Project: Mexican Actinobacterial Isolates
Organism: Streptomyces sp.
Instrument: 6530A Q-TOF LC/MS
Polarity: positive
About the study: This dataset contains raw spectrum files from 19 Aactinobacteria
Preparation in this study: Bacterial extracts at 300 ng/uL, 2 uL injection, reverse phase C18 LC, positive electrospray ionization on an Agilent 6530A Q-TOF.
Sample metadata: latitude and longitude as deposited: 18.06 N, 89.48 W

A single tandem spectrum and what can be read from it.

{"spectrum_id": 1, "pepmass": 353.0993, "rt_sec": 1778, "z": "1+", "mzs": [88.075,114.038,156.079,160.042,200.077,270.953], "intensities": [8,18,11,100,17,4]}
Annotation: Tentatively Watasemycin B, CC1SC(c2ccccc2O)=NC1C1SCC(C)(C(=O)O)N1C or a related isomer (C16H20N2O3S2, [M+H]+).
Peaks: 88.075 = C4H10NO+; 114.038 = C5H8NS+; 156.079 = C11H10N+; 160.042 = C6H10NO2S+
Structure candidates for C16H20N2O3S2 [M+H]+, most likely first: Watasemycin B, CC1SC(c2ccccc2O)=NC1C1SCC(C)(C(=O)O)N1C 30%; not listed 70%
